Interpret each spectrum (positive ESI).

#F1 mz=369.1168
117.0342 9 C8H5O+
145.0277 37 C9H5O2+
177.0547 100 C10H9O3+
178.0574 15
Call: Tentatively 3-O-Feruloylquinic acid, COc1cc(C=CC(=O)OC2CC(O)(C(=O)O)CC(O)C2O)ccc1O (C17H20O9, [M+H]+). It comes off at 2.6 min.
Ranked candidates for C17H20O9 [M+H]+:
3-O-Feruloylquinic acid, COc1cc(C=CC(=O)OC2CC(O)(C(=O)O)CC(O)C2O)ccc1O, p=0.68
COc1ccc(C=CC(=O)OC2CC(O)(C(=O)O)CC(O)C2O)cc1O, p=0.08
4-Feruloylquinic acid, COc1cc(C=CC(=O)OC2C(O)CC(O)(C(=O)O)CC2O)ccc1O, p=0.04
not listed, p=0.20

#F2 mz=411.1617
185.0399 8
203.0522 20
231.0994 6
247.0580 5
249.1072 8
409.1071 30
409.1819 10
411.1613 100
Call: Tentative composition C18H28NaO9+. It comes off at 2.1 min.

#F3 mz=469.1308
129.1028 1
175.0367 3 C8H8NaO3+
185.0442 2 C8H9O5+
229.0697 2
229.1553 4 C14H22NaO+
317.0831 25 C11H18NaO9+
318.0877 2
337.0884 4 C14H18NaO8+
437.1063 3 C18H22NaO11+ (CH4O lost)
469.1305 100 precursor
Call: Likely Gaultherin, COC(=O)c1ccccc1OC1OC(COC2OCC(O)C(O)C2O)C(O)C(O)C1O or a close isomer (C19H26O12, [M+Na]+). It comes off at 2.4 min.
Ranked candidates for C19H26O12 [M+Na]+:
Gaultherin, COC(=O)c1ccccc1OC1OC(COC2OCC(O)C(O)C2O)C(O)C(O)C1O, p=0.40
not listed, p=0.60

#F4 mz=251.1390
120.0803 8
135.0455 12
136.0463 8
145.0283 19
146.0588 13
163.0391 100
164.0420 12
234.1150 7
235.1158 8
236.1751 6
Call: Ranked ion formulas (unconfirmed): C13H19N2O3+, score 0.55. If right, neutral C13H18N2O3, [M+H]+. If C13H19N2O3+: fragment formulas: 163.0391 C9H7O3+, 120.0803 C8H10N+. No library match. It comes off at 0.5 min.

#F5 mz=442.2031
175.1169 7
203.0534 5 C6H12NaO6+
215.1367 5
229.1527 6
262.1421 23 C13H21NNaO3+
263.1437 7
280.1512 26 C13H23NNaO4+
345.1506 21 C14H26NaO8+ (C5H7NO lost)
442.2021 100 precursor
Call: Ion C19H33NNaO9+, likely [M+Na]+ of C19H33NO9; structure open. This ion alone may not settle the call. It comes off at 2.5 min.

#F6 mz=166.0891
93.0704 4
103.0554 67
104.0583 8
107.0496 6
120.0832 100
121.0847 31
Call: Neutral losses: CH2O2 to 120.0832. No confident formula. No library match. It comes off at 0.6 min.

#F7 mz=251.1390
117.0338 4 C8H5O+
135.0440 11 C8H7O2+ (piece *C=Cc1ccc(O)c(O)c1)
145.0287 14
163.0392 100 C9H7O3+ caffeoyl acylium
164.0413 11
234.1117 4 C13H16NO3+ (NH3 lost)
Call: [M+H]+ of C13H18N2O3, probably Caffeoyl putrescin, NCCCCNC(=O)C=Cc1ccc(O)c(O)c1. It comes off at 1.0 min.
Ranked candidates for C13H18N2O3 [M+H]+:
Caffeoyl putrescin, NCCCCNC(=O)C=Cc1ccc(O)c(O)c1, p=0.88
not listed, p=0.12

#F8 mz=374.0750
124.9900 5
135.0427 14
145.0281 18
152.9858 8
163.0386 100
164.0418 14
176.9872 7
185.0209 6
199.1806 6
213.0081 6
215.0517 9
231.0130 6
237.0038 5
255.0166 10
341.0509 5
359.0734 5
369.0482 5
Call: No confident formula. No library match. It comes off at 2.1 min.

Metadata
Organism: Solanum lycopersicum
Acquired on: maXis
Sample: method: maXis QTOF, C18, positive mode
Study: 3D Nightshade MaXis
Accession: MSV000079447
